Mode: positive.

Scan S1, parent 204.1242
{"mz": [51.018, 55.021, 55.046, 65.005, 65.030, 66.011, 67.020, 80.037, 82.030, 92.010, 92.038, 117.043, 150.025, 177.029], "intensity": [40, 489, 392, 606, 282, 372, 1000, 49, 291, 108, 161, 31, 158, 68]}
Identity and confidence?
Ion formula probably C10H14N5+. A better scan would help confirm this. Much of the strong signal is not assigned to this ion. It comes off at 67 s.

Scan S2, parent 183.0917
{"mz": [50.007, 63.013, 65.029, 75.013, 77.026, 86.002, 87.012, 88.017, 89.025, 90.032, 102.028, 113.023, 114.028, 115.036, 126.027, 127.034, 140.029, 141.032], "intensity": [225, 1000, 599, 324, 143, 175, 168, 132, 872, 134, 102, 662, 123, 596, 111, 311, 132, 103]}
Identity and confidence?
Ion formula probably C12H11N2+. A better scan would help confirm this. Much of the strong signal is not assigned to this ion. It comes off at 68 s.

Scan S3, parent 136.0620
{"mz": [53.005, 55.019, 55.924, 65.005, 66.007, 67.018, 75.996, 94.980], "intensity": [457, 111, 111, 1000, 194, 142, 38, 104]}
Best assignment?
Ion formula probably C5H6N5+. A better scan would help confirm this. Much of the strong signal is not assigned to this ion. It comes off at 68 s.

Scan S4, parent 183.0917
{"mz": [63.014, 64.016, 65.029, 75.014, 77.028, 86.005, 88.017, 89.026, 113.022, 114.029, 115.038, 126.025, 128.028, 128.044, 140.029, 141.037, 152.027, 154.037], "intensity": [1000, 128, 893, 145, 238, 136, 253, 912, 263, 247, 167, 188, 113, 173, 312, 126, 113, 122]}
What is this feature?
Ion formula probably C12H11N2+. A better scan would help confirm this. Much of the strong signal is not assigned to this ion. It comes off at 68 s.

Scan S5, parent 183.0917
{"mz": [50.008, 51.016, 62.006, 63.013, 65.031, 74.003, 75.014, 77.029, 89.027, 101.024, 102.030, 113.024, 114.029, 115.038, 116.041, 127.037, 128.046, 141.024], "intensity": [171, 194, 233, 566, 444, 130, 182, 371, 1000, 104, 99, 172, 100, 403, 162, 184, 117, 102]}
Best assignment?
Ion formula probably C12H11N2+. A better scan would help confirm this. Much of the strong signal is not assigned to this ion. It comes off at 68 s.

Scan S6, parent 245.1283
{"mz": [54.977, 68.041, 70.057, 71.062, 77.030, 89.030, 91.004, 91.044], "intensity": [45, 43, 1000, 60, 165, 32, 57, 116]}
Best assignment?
Ion formula probably C14H17N2O2+. A better scan would help confirm this. Much of the strong signal is not assigned to this ion. It comes off at 71 s.

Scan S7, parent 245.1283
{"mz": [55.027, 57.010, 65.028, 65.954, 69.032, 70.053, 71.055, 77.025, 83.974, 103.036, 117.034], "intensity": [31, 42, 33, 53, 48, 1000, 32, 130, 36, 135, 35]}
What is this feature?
Tentatively cyclo(L-Phe-D-Pro), O=C1NC(Cc2ccccc2)C(=O)N2CCCC12 or a related isomer (C14H16N2O2, [M+H]+). A better scan would help confirm this. It comes off at 72 s.
Peaks:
  69.032: C4H5O+
Chance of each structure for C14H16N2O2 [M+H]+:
  cyclo(L-Phe-D-Pro), O=C1NC(Cc2ccccc2)C(=O)N2CCCC12, p=0.66
  other, p=0.34

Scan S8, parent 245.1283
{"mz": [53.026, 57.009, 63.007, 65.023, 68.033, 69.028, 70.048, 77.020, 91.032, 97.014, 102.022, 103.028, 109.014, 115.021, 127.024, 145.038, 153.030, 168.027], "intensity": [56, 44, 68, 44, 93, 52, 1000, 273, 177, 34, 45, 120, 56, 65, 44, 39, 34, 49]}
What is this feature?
Ion formula probably C14H17N2O2+. A better scan would help confirm this. Much of the strong signal is not assigned to this ion. It comes off at 73 s.

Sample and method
Organism: Antarctic bacteria
MS platform: Agilent QTOF
Medium: M2
Study: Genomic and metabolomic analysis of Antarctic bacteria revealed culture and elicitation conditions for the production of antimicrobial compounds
Keywords: Metabolome, Antarctic, Bacteria
Accession: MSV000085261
